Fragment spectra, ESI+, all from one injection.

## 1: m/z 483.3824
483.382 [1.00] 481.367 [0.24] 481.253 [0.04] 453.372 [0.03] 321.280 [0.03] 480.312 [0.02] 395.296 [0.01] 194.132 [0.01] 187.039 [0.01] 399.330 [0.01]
Tentative composition C30H52NaO3+. A better scan would help confirm this. Observed at 8.2 min.

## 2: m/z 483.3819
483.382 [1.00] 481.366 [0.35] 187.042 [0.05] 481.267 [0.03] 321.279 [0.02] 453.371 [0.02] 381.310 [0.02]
Tentative composition C30H52NaO3+. A better scan would help confirm this. Observed at 8.2 min.

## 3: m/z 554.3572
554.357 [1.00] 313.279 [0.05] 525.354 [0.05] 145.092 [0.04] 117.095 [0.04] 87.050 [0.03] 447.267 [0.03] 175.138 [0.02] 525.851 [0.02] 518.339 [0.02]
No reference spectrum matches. No formula scored well. Mass differences fit 2 H2O to 518.339. Observed at 7.6 min.

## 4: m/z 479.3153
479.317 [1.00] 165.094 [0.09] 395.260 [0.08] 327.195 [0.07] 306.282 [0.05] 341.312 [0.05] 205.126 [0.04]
Likely formula C29H44O4 ([M+Na]+, ion C29H44NaO4+). Observed at 7.6 min.

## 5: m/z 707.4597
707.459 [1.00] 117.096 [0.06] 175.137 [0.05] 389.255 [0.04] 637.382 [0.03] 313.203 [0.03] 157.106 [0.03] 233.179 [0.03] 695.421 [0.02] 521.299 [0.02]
Tentative composition C34H68NaO13+. A better scan would help confirm this. Observed at 8.1 min.

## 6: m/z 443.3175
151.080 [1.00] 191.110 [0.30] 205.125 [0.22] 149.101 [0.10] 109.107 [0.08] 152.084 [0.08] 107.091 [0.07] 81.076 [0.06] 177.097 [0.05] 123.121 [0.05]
Tentative composition C28H43O4+. A better scan would help confirm this. Some main peaks are unassigned, so the spectrum may be mixed. Observed at 7.9 min.

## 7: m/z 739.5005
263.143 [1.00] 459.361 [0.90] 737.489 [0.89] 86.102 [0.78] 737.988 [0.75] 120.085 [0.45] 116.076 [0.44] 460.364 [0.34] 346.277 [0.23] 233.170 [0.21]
Tentative composition C42H67N4O7+. A better scan would help confirm this. Observed at 7.9 min.

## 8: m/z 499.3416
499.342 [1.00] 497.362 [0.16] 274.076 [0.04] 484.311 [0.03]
Tentative composition C29H48NaO5+. A better scan would help confirm this. Observed at 8.1 min.

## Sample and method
Organism: Mus musculus
Instrument: impact
Study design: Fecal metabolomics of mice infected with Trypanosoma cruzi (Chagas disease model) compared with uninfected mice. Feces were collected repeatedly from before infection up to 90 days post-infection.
Treatment: uninfected control
Time: day 28 post-infection
Latitude and longitude as deposited: 32.84 N, 117.26 W
Infection phase: post
Method: LC-MS C18 positive ESI, maXis Impact
Material: feces
Extract: 50% methanol
Health: healthy
